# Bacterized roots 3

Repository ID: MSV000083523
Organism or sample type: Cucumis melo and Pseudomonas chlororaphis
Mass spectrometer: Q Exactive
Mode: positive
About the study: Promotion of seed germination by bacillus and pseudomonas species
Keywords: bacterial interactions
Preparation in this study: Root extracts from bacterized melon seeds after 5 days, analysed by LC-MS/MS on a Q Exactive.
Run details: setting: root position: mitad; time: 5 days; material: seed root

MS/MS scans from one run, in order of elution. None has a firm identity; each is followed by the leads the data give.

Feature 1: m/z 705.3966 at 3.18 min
84.044, 36 = C4H6NO+
111.080, 68 = C7H11O+
123.081, 24 = C8H11O+
130.050, 100 = C5H8NO3+
137.096, 21 = C9H13O+
139.076, 31 = C8H11O2+
147.076, 94 = C5H11N2O3+
165.092, 32 = C10H13O2+
199.108, 33 = C9H15N2O3+
215.140, 22 = C10H19N2O3+
341.212, 21 = C22H29O3+
369.205, 29 = C23H29O4+
387.217, 32 = C23H31O5+
481.294, 49 = C30H41O5+
499.306, 89 = C30H43O6+
627.363, 92 = C35H51N2O8+ loss of C2H6O3
645.373, 35 = C35H53N2O9+ loss of C2H4O2
705.395, 69 = C37H57N2O11+ (precursor)
Call: Likely formula C37H56N2O11 ([M+H]+, ion C37H57N2O11+).

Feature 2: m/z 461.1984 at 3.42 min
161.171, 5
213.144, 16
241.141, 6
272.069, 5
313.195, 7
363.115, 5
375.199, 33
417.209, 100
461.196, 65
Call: Losses from the precursor: CO2 to 417.209, C3H2O3 to 375.199.

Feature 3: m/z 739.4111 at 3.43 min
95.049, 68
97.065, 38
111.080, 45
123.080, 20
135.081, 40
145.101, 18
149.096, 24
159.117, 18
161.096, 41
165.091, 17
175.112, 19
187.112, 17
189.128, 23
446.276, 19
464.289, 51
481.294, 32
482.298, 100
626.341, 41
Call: Ion formula C38H60NO13+; adduct and structure open. What was isolated is the M+1 isotope of that ion.

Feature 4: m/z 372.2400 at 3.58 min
81.070, 9 = C6H9+
85.029, 3 = C4H5O2+
95.086, 7 = C7H11+
185.867, 4
336.217, 20 = C19H30NO4+ loss of 2 H2O
354.229, 32 = C19H32NO5+ loss of H2O
372.238, 100 = C19H34NO6+ (precursor)
Call: Likely formula C19H33NO6 ([M+H]+, ion C19H34NO6+).

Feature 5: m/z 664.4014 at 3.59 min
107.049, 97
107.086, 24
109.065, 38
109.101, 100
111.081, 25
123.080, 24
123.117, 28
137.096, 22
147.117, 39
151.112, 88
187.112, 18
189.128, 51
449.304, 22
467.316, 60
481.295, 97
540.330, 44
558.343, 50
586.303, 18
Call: Fragments with one fitting formula: 151.112 C10H15O+, 147.117 C11H15+, 137.096 C9H13O+, 123.117 C9H15+, 123.080 C8H11O+, 111.081 C7H11O+, 109.101 C8H13+, 109.065 C7H9O+, 107.086 C8H11+, 107.049 C7H7O+.

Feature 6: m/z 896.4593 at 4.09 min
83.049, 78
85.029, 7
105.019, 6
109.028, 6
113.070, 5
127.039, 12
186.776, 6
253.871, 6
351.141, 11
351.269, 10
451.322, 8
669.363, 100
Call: Fragments with one fitting formula: 127.039 C6H7O3+, 105.019 C3H5O4+, 85.029 C4H5O2+, 83.049 C5H7O+.

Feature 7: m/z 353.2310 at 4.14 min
139.037, 1 = C5H8NaO3+
157.047, 12 = C5H10NaO4+
335.220, 8 = C18H32NaO4+ loss of H2O
353.230, 100 = C18H34NaO5+ (precursor)
Call: Tentative composition C18H34NaO5+.

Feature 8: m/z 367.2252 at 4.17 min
171.117, 16 = C13H15+
189.127, 14 = C13H17O+
201.128, 15 = C14H17O+
209.133, 17 = C16H17+
213.128, 13 = C15H17O+
223.149, 16 = C17H19+
247.148, 14 = C19H19+
249.164, 26 = C19H21+
263.180, 16 = C20H23+
265.160, 18 = C19H21O+
267.174, 21 = C19H23O+
281.190, 17 = C20H25O+ loss of C4H6O2
289.194, 16 = C22H25+ loss of C2H6O3
291.174, 16 = C21H23O+ loss of C3H8O2
307.205, 37 = C22H27O+ loss of C2H4O2
325.217, 41 = C22H29O2+ loss of C2H2O
349.216, 27 = C24H29O2+ loss of H2O
367.226, 100 = C24H31O3+ (precursor)
Call: Tentative composition C24H31O3+. May be an in-source fragment.

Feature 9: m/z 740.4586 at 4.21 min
85.065, 8 = C5H9O+
95.086, 9 = C7H11+
109.101, 25 = C8H13+
119.086, 14 = C9H11+
121.101, 15 = C9H13+
123.117, 8 = C9H15+
133.101, 16 = C10H13+
159.117, 19 = C12H15+
175.148, 9 = C13H19+
189.164, 7 = C14H21+
201.164, 8 = C15H21+
269.190, 9 = C19H25O+
321.257, 16 = C24H33+
339.269, 100 = C24H35O+
357.281, 44 = C24H37O2+
403.335, 10 = C30H43+
421.346, 28 = C30H45O+
439.359, 15 = C30H47O2+
Call: Tentative composition C39H66NO12+.

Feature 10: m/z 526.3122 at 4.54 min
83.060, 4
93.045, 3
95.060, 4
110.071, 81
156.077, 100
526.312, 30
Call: Candidate ion formulas, none certain: C26H44N3O8+ 0.57. The first would be C26H43N3O8 as [M+H]+. If C26H44N3O8+: assigned ions: 156.077 C6H10N3O2+, 110.071 C5H8N3+, 95.060 C5H7N2+, 83.060 C4H7N2+.

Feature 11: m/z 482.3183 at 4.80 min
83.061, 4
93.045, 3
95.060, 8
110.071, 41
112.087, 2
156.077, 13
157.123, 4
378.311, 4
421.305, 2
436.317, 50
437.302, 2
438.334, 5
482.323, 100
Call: Fragments with one fitting formula: 157.123 C9H17O2+, 110.071 C5H8N3+, 95.060 C5H7N2+, 93.045 C5H5N2+, 83.061 C4H7N2+. Possible markers: 110.071 (histidine immonium).

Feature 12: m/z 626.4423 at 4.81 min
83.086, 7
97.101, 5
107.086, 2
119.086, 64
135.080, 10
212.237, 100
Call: Candidate ion formulas, none certain: C38H60NO6+ 0.85. If C38H60NO6+: fragments: 212.237 C14H30N+, 135.080 C9H11O+, 119.086 C9H11+, 97.101 C7H13+, 83.086 C6H11+.

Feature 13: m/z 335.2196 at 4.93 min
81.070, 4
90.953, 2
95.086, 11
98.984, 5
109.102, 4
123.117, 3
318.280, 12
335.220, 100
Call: Fragments with one fitting formula: 123.117 C9H15+, 109.102 C8H13+, 95.086 C7H11+, 81.070 C6H9+.

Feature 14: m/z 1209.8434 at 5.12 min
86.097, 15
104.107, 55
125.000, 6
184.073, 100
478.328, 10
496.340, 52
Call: Fragments with one fitting formula: 104.107 C5H14NO+, 86.097 C5H12N+. Possible markers: 104.107 (choline).

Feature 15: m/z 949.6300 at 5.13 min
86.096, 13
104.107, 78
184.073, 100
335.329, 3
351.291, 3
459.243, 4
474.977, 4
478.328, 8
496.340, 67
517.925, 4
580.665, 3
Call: Fragments with one fitting formula: 104.107 C5H14NO+, 86.096 C5H12N+. Possible markers: 104.107 (choline).

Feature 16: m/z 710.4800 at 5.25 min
79.055, 36 = C6H7+
81.070, 38 = C6H9+
91.054, 8 = C7H7+
93.070, 44 = C7H9+
95.085, 33 = C7H11+
105.070, 18 = C8H9+
107.086, 25 = C8H11+
109.101, 18 = C8H13+
119.085, 9 = C9H11+
121.101, 37 = C9H13+
133.101, 9 = C10H13+
134.982, 36
135.117, 21 = C10H15+
147.117, 10 = C11H15+
184.074, 26 = C5H15NO4P+
581.455, 100
595.471, 21 = C35H66NO4P+•
598.492, 42
Call: Tentative composition C39H69NO8P+.

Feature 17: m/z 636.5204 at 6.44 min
81.070, 8 = C6H9+
91.054, 6 = C7H7+
93.070, 5 = C7H9+
95.085, 21 = C7H11+
107.086, 6 = C8H11+
109.101, 6 = C8H13+
119.086, 15 = C9H11+
128.862, 4
131.086, 6 = C10H11+
133.101, 5 = C10H13+
147.117, 4 = C11H15+
173.131, 4
219.175, 100 = C15H23O+
275.200, 29 = C18H27O2+
313.274, 33 = C19H37O3+
349.238, 18 = C21H33O4+
437.770, 4
587.467, 62 = C37H63O5+ loss of CH7NO
Call: Likely formula C38H66O6 ([M+NH4]+, ion C38H70NO6+).

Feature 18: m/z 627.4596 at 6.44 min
97.711, 2
217.547, 2
258.353, 2
315.193, 35 = C18H28NaO3+
335.480, 2
371.219, 19 = C21H32NaO4+
627.459, 100 = C37H64NaO6+ (precursor)
Call: Tentative composition C37H64NaO6+.

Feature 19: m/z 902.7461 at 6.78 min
79.054, 21 = C6H7+
81.070, 29 = C6H9+
91.055, 9 = C7H7+
93.070, 34 = C7H9+
95.086, 23 = C7H11+
105.070, 9 = C8H9+
107.086, 10 = C8H11+
119.086, 9 = C9H11+
121.101, 31 = C9H13+
135.117, 41 = C10H15+
161.133, 17 = C12H17+
179.143, 100 = C12H19O+
261.222, 15 = C18H29O+
277.216, 61 = C18H29O2+
313.272, 15
573.489, 43 = C37H65O4+
589.481, 38 = C37H65O5+
611.467, 37
Call: Tentative composition C55H100NO8+.

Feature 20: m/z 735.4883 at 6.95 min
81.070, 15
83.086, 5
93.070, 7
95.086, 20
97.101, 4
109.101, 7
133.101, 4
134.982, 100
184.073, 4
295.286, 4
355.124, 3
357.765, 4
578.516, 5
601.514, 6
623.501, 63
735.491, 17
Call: Fragments with one fitting formula: 109.101 C8H13+, 95.086 C7H11+, 93.070 C7H9+, 81.070 C6H9+.

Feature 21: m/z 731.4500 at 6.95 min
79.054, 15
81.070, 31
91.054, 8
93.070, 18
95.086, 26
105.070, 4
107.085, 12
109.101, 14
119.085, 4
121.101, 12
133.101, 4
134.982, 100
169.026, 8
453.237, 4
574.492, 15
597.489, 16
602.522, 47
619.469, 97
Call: Fragments with one fitting formula: 121.101 C9H13+, 109.101 C8H13+, 107.085 C8H11+, 95.086 C7H11+, 93.070 C7H9+, 91.054 C7H7+, 81.070 C6H9+, 79.054 C6H7+.

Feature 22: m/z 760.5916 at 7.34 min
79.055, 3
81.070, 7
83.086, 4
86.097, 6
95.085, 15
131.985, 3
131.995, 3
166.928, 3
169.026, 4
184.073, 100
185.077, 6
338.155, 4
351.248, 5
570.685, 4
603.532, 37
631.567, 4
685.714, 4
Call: Fragments with one fitting formula: 95.085 C7H11+, 86.097 C5H12N+, 81.070 C6H9+.

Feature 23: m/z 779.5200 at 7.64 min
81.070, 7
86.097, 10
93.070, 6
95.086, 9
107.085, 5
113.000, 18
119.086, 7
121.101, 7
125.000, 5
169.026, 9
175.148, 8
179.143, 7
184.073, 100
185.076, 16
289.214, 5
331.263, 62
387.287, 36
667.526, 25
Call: Fragments with one fitting formula: 121.101 C9H13+, 119.086 C9H11+, 107.085 C8H11+, 95.086 C7H11+, 93.070 C7H9+, 86.097 C5H12N+, 81.070 C6H9+.
